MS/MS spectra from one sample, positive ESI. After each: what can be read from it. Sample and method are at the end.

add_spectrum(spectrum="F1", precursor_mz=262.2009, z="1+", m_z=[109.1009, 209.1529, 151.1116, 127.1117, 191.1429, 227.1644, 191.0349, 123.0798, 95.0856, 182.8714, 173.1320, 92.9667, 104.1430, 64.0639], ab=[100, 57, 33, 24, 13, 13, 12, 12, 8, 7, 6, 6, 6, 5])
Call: No formula scored well. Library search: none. Retention 8.2 min.

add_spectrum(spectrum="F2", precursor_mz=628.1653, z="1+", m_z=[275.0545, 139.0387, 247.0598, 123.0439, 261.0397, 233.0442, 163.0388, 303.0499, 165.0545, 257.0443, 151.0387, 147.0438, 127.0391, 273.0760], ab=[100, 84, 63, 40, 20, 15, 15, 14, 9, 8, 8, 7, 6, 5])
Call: No formula scored well. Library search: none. Retention 8.3 min.

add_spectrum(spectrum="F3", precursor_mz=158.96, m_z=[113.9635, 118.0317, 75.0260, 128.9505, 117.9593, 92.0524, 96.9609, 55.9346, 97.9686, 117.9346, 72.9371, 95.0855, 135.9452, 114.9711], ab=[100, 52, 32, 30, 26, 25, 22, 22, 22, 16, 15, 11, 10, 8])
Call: Reads as inorganic or metal-containing ion. Confidence 0.80. Retention 8.3 min.

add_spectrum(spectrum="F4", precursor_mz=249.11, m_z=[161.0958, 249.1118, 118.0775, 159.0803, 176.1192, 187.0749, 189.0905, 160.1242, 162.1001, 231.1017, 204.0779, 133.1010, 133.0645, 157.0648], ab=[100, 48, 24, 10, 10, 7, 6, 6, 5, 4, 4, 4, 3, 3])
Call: No formula scored well. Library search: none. Retention 8.3 min.

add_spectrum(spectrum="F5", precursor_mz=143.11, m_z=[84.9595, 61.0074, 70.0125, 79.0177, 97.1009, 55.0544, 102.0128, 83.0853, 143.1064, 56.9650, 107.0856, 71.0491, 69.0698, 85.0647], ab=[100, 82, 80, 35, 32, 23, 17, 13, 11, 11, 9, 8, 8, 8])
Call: No formula scored well. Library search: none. Retention 8.3 min.

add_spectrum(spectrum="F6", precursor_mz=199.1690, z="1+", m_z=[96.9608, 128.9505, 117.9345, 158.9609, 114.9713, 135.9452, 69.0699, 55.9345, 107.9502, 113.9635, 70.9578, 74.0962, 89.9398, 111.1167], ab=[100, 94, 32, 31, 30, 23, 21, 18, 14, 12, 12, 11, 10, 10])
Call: Small ions: 111.1167 C8H15+, 69.0699 C5H9+. No formula scored well. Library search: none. Retention 8.3 min.

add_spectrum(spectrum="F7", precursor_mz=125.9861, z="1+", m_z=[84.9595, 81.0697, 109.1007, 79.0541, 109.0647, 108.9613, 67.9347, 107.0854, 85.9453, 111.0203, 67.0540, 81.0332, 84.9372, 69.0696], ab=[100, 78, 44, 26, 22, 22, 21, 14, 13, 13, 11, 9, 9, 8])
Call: No formula scored well. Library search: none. Retention 8.4 min.

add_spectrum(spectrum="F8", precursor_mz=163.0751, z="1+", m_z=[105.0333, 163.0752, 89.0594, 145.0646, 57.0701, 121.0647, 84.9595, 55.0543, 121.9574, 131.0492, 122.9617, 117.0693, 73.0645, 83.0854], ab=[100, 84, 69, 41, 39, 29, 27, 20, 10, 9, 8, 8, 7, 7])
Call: Small ions: 83.0854 C6H11+, 57.0701 C4H9+, 55.0543 C4H7+. No formula scored well. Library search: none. Retention 8.5 min.

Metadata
Listed for the study as a whole: Bacteria, Fungi
Instrument: Q Exactive Plus
Study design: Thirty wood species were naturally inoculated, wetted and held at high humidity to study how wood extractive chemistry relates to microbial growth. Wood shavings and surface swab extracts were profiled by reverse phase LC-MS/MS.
Sample metadata: extract: ethanol swab extract; method: reverse phase LC-MS/MS, Q Exactive Plus; material: surface swab extract (ethanol) of wetted wood coupon
Project: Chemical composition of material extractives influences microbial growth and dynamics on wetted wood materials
